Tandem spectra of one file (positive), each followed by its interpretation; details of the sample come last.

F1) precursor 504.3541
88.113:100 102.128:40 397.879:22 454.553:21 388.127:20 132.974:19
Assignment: Candidate ion formulas, none certain: C26H50NO8+ (score 0.34, explains 48%). Low-mass fragments fit 102.128 C6H16N+, 88.113 C5H14N+. The spectrum may be mixed. Elutes at 4.0 min. Collision energy 30.

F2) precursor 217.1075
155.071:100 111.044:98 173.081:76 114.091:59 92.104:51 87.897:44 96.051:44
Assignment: Ion formula probably C10H17O5+. This spectrum alone may not be enough to confirm it. The spectrum may be mixed. Elutes at 4.1 min. Collision energy 30.
Ranked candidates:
bis(2-hydroxyethyl) hexanedioate, O=C(CCCCC(=O)OCCO)OCCO as [M+H-H2O]+ 0.10
Lactone G (AA-DEG), O=C1CCCCC(=O)OCCOCCO1 as [M+H]+ 0.10
6-[2-(2-hydroxyethoxy)ethoxy]-6-oxohexanoic acid, O=C(O)CCCCC(=O)OCCOCCO as [M+H-H2O]+ 0.07
none of these 0.73
Peaks:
173.081 C8H13O4+ (C2H4O lost)
155.071 C8H11O3+ (C2H6O2 lost)
111.044 C6H7O2+

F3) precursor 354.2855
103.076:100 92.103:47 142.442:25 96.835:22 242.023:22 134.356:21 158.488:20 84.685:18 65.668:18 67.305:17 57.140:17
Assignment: Ion formula probably C17H40NO6+. A better scan would help confirm this. Some main peaks are unassigned, so the spectrum may be mixed. The spectrum may be mixed. Elutes at 4.2 min. Collision energy 30.

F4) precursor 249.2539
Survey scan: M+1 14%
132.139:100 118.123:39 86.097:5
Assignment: Low-mass fragments fit 132.139 C7H18NO+, 118.123 C6H16NO+. Elutes at 4.2 min. Collision energy 30.

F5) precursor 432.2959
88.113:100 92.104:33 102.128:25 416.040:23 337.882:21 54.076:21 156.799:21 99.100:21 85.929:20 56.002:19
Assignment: Low-mass fragments fit 102.128 C6H16N+, 88.113 C5H14N+. The spectrum may be mixed. Elutes at 4.4 min. Collision energy 30.

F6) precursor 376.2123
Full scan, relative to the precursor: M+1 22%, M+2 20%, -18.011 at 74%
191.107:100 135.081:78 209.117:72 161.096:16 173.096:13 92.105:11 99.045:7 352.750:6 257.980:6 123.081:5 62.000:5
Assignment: Composition C21H30NO5+; not identified further. Another ion of the same compound would help confirm this. Elutes at 4.6 min. Collision energy 30.

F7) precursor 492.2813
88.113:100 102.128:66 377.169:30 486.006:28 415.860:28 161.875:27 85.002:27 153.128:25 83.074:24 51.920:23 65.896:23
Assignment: Candidate ion formulas, none certain: C23H42NO10+ (score 0.34, explains 52%). Low-mass fragments fit 102.128 C6H16N+, 88.113 C5H14N+. The spectrum may be mixed. Elutes at 4.7 min. Collision energy 30.

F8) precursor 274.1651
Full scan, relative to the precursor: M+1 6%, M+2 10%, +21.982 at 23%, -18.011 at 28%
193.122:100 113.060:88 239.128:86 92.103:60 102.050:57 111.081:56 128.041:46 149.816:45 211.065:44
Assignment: Composition C13H24NO5+; not identified further. A better scan would help confirm this. Elutes at 4.7 min. Collision energy 30.

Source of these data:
Species: Homo sapiens
Acquired on: Thermo Q Exactive Orbitrap
Extract: methanol
Method: positive ion mode, C18 reversed phase
Strain: A375
Material: melanoma cells
Sample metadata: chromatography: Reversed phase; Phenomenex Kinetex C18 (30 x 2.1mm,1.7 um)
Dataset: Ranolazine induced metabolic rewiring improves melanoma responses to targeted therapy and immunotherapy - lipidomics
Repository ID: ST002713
